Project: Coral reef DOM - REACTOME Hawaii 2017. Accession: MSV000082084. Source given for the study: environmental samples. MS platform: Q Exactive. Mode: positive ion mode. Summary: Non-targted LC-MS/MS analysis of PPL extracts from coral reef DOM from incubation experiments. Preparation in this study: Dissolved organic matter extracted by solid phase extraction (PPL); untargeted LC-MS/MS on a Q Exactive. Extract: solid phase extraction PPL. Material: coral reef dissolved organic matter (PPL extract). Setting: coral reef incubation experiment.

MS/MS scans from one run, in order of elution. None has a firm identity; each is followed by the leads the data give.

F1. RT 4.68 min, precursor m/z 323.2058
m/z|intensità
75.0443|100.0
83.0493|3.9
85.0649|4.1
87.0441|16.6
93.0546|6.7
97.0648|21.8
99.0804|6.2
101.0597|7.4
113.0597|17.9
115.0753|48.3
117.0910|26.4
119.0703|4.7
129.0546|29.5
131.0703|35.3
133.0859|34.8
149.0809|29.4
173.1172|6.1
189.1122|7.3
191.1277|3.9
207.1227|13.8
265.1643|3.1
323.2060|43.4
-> Low-mass fragments fit 115.0753 C6H11O2+, 101.0597 C5H9O2+, 97.0648 C6H9O+, 93.0546 C3H9O3+, 87.0441 C4H7O2+, 75.0443 C3H7O2+.

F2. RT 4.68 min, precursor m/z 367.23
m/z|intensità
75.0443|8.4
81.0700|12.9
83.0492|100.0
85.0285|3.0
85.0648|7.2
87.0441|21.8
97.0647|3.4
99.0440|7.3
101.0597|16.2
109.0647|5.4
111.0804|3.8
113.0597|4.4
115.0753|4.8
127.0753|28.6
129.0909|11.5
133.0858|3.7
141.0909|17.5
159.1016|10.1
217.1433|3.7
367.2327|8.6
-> Low-mass fragments fit 159.1016 C8H15O3+, 101.0597 C5H9O2+, 87.0441 C4H7O2+, 85.0648 C5H9O+, 83.0492 C5H7O+, 81.0700 C6H9+, 75.0443 C3H7O2+.

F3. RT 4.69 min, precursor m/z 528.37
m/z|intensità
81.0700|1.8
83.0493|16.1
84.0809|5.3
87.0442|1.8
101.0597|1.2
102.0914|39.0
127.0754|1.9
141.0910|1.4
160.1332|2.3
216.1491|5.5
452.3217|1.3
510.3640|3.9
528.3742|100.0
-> Low-mass fragments fit 102.0914 C5H12NO+, 84.0809 C5H10N+, 83.0493 C5H7O+.

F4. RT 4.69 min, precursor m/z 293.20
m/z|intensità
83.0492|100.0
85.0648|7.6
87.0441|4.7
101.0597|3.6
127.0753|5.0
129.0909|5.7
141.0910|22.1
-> Low-mass fragments fit 85.0648 C5H9O+, 83.0492 C5H7O+.

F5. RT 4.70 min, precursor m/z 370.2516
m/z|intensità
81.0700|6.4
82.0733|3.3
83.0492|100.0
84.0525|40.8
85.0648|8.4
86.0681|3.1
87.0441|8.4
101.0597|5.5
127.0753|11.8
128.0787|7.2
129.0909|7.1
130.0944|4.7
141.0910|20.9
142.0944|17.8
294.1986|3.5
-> Ion C17H37O8+, likely [M+H]+ of C17H36O8; structure open. What was isolated is the M+1 isotope of that ion.

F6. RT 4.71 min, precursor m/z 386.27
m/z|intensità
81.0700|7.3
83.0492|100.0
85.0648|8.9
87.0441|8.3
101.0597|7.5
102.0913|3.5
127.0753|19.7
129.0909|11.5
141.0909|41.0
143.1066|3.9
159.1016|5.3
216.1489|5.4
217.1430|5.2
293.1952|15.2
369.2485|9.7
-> Low-mass fragments fit 159.1016 C8H15O3+, 87.0441 C4H7O2+, 85.0648 C5H9O+, 83.0492 C5H7O+, 81.0700 C6H9+.

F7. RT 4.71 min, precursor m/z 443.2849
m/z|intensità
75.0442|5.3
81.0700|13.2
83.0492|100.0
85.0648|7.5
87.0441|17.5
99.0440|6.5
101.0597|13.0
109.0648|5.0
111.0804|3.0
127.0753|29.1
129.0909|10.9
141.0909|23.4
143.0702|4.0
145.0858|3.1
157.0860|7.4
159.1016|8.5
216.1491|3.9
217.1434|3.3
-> Low-mass fragments fit 159.1016 C8H15O3+, 157.0860 C8H13O3+, 109.0648 C7H9O+, 101.0597 C5H9O2+, 87.0441 C4H7O2+, 85.0648 C5H9O+, 83.0492 C5H7O+, 81.0700 C6H9+, 75.0442 C3H7O2+.

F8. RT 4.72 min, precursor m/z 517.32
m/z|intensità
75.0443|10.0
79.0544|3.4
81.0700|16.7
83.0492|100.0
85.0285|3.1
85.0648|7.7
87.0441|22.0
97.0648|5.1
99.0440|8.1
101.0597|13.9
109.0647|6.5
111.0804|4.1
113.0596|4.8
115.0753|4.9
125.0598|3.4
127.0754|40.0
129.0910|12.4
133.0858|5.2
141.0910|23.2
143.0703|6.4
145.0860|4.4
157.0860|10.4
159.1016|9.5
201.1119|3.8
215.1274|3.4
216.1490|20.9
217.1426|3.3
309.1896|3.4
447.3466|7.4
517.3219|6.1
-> Low-mass fragments fit 159.1016 C8H15O3+, 157.0860 C8H13O3+, 143.0703 C7H11O3+, 127.0754 C7H11O2+, 101.0597 C5H9O2+, 97.0648 C6H9O+, 87.0441 C4H7O2+, 85.0648 C5H9O+, 83.0492 C5H7O+, 81.0700 C6H9+, 75.0443 C3H7O2+.

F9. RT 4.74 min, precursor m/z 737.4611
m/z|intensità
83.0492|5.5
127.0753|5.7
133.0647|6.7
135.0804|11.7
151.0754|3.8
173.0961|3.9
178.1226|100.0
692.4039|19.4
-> Low-mass fragments fit 83.0492 C5H7O+.

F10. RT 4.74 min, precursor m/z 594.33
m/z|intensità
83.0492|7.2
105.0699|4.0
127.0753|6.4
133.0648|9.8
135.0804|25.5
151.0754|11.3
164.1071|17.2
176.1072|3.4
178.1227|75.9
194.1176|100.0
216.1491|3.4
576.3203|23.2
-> Low-mass fragments fit 164.1071 C10H14NO+, 127.0753 C7H11O2+, 83.0492 C5H7O+.

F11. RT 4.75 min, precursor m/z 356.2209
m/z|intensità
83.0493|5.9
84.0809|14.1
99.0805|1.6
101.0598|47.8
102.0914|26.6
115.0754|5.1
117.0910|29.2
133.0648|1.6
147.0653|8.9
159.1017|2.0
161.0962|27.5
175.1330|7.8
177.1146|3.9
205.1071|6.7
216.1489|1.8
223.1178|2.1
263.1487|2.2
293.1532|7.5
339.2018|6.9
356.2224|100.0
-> Low-mass fragments fit 117.0910 C6H13O2+, 115.0754 C6H11O2+, 102.0914 C5H12NO+, 101.0598 C5H9O2+, 84.0809 C5H10N+, 83.0493 C5H7O+.

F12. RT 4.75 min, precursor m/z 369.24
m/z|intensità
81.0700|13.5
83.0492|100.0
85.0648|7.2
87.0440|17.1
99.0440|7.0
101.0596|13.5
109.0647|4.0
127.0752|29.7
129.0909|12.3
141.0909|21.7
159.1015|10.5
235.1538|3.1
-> Low-mass fragments fit 87.0440 C4H7O2+, 85.0648 C5H9O+, 83.0492 C5H7O+, 81.0700 C6H9+.

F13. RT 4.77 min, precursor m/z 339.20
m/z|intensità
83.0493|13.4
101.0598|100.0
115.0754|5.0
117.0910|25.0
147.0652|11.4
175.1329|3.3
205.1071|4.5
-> Low-mass fragments fit 117.0910 C6H13O2+, 115.0754 C6H11O2+, 101.0598 C5H9O2+, 83.0493 C5H7O+.

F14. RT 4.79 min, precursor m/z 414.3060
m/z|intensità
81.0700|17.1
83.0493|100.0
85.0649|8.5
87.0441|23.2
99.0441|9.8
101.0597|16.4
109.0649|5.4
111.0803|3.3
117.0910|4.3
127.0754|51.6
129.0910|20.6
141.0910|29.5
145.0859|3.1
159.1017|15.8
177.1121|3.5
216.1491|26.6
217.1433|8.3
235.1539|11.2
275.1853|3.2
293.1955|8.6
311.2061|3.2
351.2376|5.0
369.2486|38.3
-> Low-mass fragments fit 159.1017 C8H15O3+, 141.0910 C8H13O2+, 129.0910 C7H13O2+, 127.0754 C7H11O2+, 109.0649 C7H9O+, 101.0597 C5H9O2+, 99.0441 C5H7O2+, 87.0441 C4H7O2+, 85.0649 C5H9O+, 83.0493 C5H7O+, 81.0700 C6H9+.

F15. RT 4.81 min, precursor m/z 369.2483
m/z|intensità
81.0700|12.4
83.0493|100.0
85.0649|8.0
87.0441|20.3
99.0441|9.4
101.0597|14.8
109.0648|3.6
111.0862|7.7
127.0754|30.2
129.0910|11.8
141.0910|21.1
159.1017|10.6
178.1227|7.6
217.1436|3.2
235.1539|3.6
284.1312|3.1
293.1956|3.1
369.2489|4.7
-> Low-mass fragments fit 159.1017 C8H15O3+, 141.0910 C8H13O2+, 127.0754 C7H11O2+, 101.0597 C5H9O2+, 99.0441 C5H7O2+, 87.0441 C4H7O2+, 85.0649 C5H9O+, 83.0493 C5H7O+, 81.0700 C6H9+.

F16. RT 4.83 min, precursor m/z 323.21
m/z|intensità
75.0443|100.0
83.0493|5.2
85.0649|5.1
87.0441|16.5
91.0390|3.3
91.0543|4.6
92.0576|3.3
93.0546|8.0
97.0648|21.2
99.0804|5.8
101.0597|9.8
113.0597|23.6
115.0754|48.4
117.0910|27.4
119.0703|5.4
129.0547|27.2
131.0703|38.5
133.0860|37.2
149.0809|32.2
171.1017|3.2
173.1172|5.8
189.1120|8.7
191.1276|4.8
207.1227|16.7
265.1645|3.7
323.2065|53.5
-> Low-mass fragments fit 133.0860 C6H13O3+, 131.0703 C6H11O3+, 119.0703 C5H11O3+, 117.0910 C6H13O2+, 115.0754 C6H11O2+, 113.0597 C6H9O2+, 101.0597 C5H9O2+, 99.0804 C6H11O+, 97.0648 C6H9O+, 93.0546 C3H9O3+, 87.0441 C4H7O2+, 85.0649 C5H9O+, 83.0493 C5H7O+, 75.0443 C3H7O2+.
